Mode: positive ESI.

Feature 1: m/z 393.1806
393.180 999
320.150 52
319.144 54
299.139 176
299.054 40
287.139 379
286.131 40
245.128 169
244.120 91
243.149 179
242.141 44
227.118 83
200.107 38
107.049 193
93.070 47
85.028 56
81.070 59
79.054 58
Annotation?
Ion formula probably C23H25N2O4+. This scan alone may not settle the call. Retention time: 6.3 min.
Peaks: 393.180 C23H25N2O4+ precursor | 320.150 C20H20N2O2+• | 319.144 C20H19N2O2+ loss of C3H6O2 | 299.139 C17H19N2O3+ loss of C6H6O | 287.139 C16H19N2O3+ loss of C7H6O | 286.131 C16H18N2O3+• | 245.128 C14H17N2O2+ loss of C9H8O2 | 244.120 C14H16N2O2+• | 243.149 C15H19N2O+ loss of C8H6O3 | 242.141 C15H18N2O+• | 227.118 C14H15N2O+ loss of C9H10O3 | 200.107 C13H14NO+ loss of C10H11NO3 | 107.049 C7H7O+ | 93.070 C7H9+ | 85.028 C4H5O2+ | 81.070 C6H9+ | 79.054 C6H7+

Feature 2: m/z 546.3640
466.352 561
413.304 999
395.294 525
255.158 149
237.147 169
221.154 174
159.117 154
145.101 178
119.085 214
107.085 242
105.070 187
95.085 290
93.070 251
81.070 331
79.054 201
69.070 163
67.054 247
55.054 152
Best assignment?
Ion formula probably C28H52NO9+. Retention time: 6.3 min.
Peaks: 466.352 C27H48NO5+ loss of CH4O4 | 413.304 C27H41O3+ loss of CH11NO6 | 395.294 C27H39O2+ loss of CH13NO7 | 255.158 C14H23O4+ | 221.154 C14H21O2+ | 159.117 C12H15+ | 145.101 C11H13+ | 119.085 C9H11+ | 107.085 C8H11+ | 105.070 C8H9+ | 95.085 C7H11+ | 93.070 C7H9+ | 81.070 C6H9+ | 79.054 C6H7+ | 69.070 C5H9+ | 67.054 C5H7+ | 55.054 C4H7+

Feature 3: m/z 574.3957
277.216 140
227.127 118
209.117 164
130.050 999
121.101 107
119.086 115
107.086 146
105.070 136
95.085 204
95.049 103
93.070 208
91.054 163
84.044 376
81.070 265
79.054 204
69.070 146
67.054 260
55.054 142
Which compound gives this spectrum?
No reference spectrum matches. Formula: undetermined. Fragments with one fitting formula: 130.050 C5H8NO3+, 121.101 C9H13+, 119.086 C9H11+, 107.086 C8H11+, 105.070 C8H9+, 95.085 C7H11+, 95.049 C6H7O+, 93.070 C7H9+, 91.054 C7H7+, 84.044 C4H6NO+, 81.070 C6H9+, 79.054 C6H7+, 69.070 C5H9+, 67.054 C5H7+, 55.054 C4H7+. Commonly read as 91.054 (benzyl or tropylium), 84.044 (glutamate or glutamine fragment), though other structures fit. Retention time: 6.3 min.

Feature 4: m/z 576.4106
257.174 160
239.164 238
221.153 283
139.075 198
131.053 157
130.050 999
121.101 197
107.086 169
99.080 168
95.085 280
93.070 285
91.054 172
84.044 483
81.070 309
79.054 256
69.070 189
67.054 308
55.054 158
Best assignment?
Ion formula probably C30H58NO9+. This spectrum alone may not be enough to confirm it. Retention time: 6.4 min.
Peaks: 257.174 C14H25O4+ | 239.164 C14H23O3+ | 221.153 C14H21O2+ | 139.075 C8H11O2+ | 121.101 C9H13+ | 107.086 C8H11+ | 99.080 C6H11O+ | 95.085 C7H11+ | 93.070 C7H9+ | 91.054 C7H7+ | 81.070 C6H9+ | 79.054 C6H7+ | 69.070 C5H9+ | 67.054 C5H7+ | 55.054 C4H7+

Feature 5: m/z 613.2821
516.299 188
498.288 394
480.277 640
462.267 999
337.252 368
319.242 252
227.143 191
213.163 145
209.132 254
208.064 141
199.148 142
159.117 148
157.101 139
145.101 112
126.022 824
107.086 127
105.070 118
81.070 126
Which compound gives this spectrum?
Ion formula C26H49N2O10S2+; adduct and structure open. Likely class: Steroids and steroid derivatives. Retention time: 6.4 min.
Peaks: 516.299 C26H46NO7S+ loss of H3NO3S | 227.143 C16H19O+ | 213.163 C16H21+ | 208.064 C7H14NO4S+ | 199.148 C15H19+ | 159.117 C12H15+ | 157.101 C12H13+ | 145.101 C11H13+ | 126.022 C2H8NO3S+ | 107.086 C8H11+ | 105.070 C8H9+ | 81.070 C6H9+

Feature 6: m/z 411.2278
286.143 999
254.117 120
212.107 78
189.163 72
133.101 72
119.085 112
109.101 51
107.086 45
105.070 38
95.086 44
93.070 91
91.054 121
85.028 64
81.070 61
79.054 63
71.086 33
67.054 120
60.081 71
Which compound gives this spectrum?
Ion formula probably C24H31N2O4+. Retention time: 6.4 min.
Peaks: 286.143 C17H20NO3+ loss of C7H11NO | 254.117 C16H16NO2+ loss of C8H15NO2 | 212.107 C14H14NO+ loss of C10H17NO3 | 189.163 C14H21+ | 133.101 C10H13+ | 119.085 C9H11+ | 109.101 C8H13+ | 107.086 C8H11+ | 95.086 C7H11+ | 93.070 C7H9+ | 91.054 C7H7+ | 85.028 C4H5O2+ | 81.070 C6H9+ | 79.054 C6H7+ | 67.054 C5H7+ | 60.081 C3H10N+

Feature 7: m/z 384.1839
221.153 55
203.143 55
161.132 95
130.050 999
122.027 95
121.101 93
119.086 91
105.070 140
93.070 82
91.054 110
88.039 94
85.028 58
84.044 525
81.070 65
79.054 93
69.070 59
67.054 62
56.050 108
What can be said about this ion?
Ion C19H30NO5S+, likely [M+H]+ of C19H29NO5S; structure open. Retention time: 6.4 min.
Peaks: 221.153 C14H21O2+ loss of C5H9NO3S | 203.143 C14H19O+ loss of C5H11NO4S | 161.132 C12H17+ | 130.050 C5H8NO3+ | 122.027 C3H8NO2S+ | 121.101 C9H13+ | 119.086 C9H11+ | 105.070 C8H9+ | 93.070 C7H9+ | 91.054 C7H7+ | 88.039 C3H6NO2+ | 85.028 C4H5O2+ | 84.044 C4H6NO+ | 81.070 C6H9+ | 79.054 C6H7+ | 69.070 C5H9+ | 67.054 C5H7+ | 56.050 C3H6N+

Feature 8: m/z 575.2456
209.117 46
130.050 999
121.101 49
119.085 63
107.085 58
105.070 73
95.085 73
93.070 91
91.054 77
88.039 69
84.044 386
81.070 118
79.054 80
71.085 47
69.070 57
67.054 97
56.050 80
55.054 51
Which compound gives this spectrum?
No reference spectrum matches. Formula candidates: C25H39N2O13+ 0.28. Fragments with one fitting formula: 130.050 C5H8NO3+, 119.085 C9H11+, 107.085 C8H11+, 105.070 C8H9+, 95.085 C7H11+, 93.070 C7H9+, 91.054 C7H7+, 88.039 C3H6NO2+, 84.044 C4H6NO+, 81.070 C6H9+, 79.054 C6H7+, 69.070 C5H9+, 67.054 C5H7+, 56.050 C3H6N+, 55.054 C4H7+. Commonly read as 84.044 (glutamate or glutamine fragment), though other structures fit. Retention time: 6.4 min.

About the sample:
Sample origin: Mus musculus
Instrument: Q Exactive
Project: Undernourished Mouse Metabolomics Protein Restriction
